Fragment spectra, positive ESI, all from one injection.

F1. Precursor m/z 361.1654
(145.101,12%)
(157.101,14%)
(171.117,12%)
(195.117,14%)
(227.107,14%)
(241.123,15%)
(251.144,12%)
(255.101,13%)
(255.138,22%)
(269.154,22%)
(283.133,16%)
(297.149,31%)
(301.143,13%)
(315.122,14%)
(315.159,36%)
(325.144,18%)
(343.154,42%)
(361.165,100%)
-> Likely formula C20H24O6 ([M+H]+, ion C20H25O6+). Confidence 0.83. Eluted at 4.1 min.
Assigned peaks: 145.101: C11H13+; 157.101: C12H13+; 171.117: C13H15+; 195.117: C15H15+; 227.107: C15H15O2+; 241.123: C16H17O2+; 251.144: C18H19O+; 255.101: C16H15O3+; 255.138: C17H19O2+; 269.154: C18H21O2+ (loss of C2H4O4); 283.133: C18H19O3+ (loss of C2H6O3); 297.149: C19H21O3+ (loss of CH2O2 + H2O); 301.143: C18H21O4+ (loss of C2H4O2); 315.122: C18H19O5+ (loss of C2H6O); 315.159: C19H23O4+ (loss of CH2O2); 325.144: C20H21O4+ (loss of 2 H2O); 343.154: C20H23O5+ (loss of H2O); 361.165: C20H25O6+ precursor

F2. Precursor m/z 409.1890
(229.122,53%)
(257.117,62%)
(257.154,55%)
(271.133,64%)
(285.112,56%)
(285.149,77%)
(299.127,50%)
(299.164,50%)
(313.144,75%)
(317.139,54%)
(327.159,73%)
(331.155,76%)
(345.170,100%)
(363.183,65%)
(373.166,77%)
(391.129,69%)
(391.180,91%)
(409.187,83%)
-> Probably not a sample metabolite as such: calcium adduct ion, CaC17H36NO5Cl+. Confidence 0.80. Eluted at 4.1 min.

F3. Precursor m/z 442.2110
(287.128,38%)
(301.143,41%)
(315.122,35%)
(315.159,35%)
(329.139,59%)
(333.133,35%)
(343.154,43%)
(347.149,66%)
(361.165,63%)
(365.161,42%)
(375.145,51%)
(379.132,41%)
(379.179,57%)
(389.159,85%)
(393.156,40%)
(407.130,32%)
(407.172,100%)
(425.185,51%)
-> Precursor loses NH3 to 425.185. No confident formula. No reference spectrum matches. Eluted at 4.2 min.

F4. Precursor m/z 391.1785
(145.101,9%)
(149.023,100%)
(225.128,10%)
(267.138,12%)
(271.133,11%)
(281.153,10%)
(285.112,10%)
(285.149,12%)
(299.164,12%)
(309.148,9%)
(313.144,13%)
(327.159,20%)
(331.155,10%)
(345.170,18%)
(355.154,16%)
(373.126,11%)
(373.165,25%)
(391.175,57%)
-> Low-mass fragments fit 145.101 C11H13+. Formula candidates: C22H23N4O3+, score 0.08. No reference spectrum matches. Eluted at 4.2 min.

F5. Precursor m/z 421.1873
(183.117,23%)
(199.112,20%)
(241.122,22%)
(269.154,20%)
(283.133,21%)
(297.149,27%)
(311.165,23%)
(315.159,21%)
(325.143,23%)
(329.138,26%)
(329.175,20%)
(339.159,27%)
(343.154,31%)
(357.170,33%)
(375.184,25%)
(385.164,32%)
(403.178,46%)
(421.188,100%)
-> Likely formula C22H28O8 ([M+H]+, ion C22H29O8+). A better scan would help confirm this. Confidence 0.87. Eluted at 4.2 min.
Assigned peaks: 183.117: C14H15+; 199.112: C14H15O+; 241.122: C16H17O2+; 269.154: C18H21O2+; 283.133: C18H19O3+; 297.149: C19H21O3+; 311.165: C20H23O3+; 315.159: C19H23O4+; 325.143: C20H21O4+ (loss of C2H8O4); 329.138: C19H21O5+ (loss of C3H8O3); 329.175: C20H25O4+ (loss of C2H4O4); 339.159: C21H23O4+ (loss of CH6O4); 343.154: C20H23O5+ (loss of C2H6O3); 357.170: C21H25O5+ (loss of CH2O2 + H2O); 385.164: C22H25O6+ (loss of 2 H2O); 421.188: C22H29O8+ precursor

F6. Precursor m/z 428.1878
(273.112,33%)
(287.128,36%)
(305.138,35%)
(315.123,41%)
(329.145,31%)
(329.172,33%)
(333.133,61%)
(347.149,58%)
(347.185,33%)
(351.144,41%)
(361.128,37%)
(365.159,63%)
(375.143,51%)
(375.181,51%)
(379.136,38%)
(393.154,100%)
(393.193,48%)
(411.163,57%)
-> Precursor loses NH3 to 411.163. No confident formula. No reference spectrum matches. Eluted at 4.2 min.

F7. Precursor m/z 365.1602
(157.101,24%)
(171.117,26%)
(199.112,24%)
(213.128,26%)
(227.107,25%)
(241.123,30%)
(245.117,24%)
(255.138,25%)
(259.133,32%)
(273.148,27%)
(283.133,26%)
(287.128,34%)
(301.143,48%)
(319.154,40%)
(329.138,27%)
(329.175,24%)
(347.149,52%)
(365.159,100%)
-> Likely formula C19H24O7 ([M+H]+, ion C19H25O7+). Confidence 0.88. Eluted at 4.3 min.
Assigned peaks: 157.101: C12H13+; 171.117: C13H15+; 199.112: C14H15O+; 213.128: C15H17O+; 227.107: C15H15O2+; 241.123: C16H17O2+; 245.117: C15H17O3+; 255.138: C17H19O2+; 259.133: C16H19O3+; 273.148: C17H21O3+ (loss of C2H4O4); 283.133: C18H19O3+ (loss of CH6O4); 287.128: C17H19O4+ (loss of C2H6O3); 301.143: C18H21O4+ (loss of CH2O2 + H2O); 319.154: C18H23O5+ (loss of CH2O2); 329.138: C19H21O5+ (loss of 2 H2O); 347.149: C19H23O6+ (loss of H2O); 365.159: C19H25O7+ precursor

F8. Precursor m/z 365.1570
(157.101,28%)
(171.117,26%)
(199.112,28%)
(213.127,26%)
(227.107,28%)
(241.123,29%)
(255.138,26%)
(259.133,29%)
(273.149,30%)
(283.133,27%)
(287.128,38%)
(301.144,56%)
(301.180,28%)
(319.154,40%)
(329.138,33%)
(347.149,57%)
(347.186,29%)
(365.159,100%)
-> Likely formula C19H24O7 ([M+H]+, ion C19H25O7+). Confidence 0.86. Eluted at 4.3 min.
Assigned peaks: 157.101: C12H13+; 171.117: C13H15+; 199.112: C14H15O+; 213.127: C15H17O+; 227.107: C15H15O2+; 241.123: C16H17O2+; 255.138: C17H19O2+; 259.133: C16H19O3+; 273.149: C17H21O3+ (loss of C2H4O4); 283.133: C18H19O3+ (loss of CH6O4); 287.128: C17H19O4+ (loss of C2H6O3); 301.144: C18H21O4+ (loss of CH2O2 + H2O); 319.154: C18H23O5+ (loss of CH2O2); 329.138: C19H21O5+ (loss of 2 H2O); 347.149: C19H23O6+ (loss of H2O); 365.159: C19H25O7+ precursor

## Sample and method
Source given for the study: environmental samples
Instrument: Q Exactive
Extract: solid phase extraction (PPL), methanol
Method: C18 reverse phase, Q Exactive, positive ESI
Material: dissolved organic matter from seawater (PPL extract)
Study: Lab ETNP 2017 and 2018
Keywords: DOM, marine metabolomes
MassIVE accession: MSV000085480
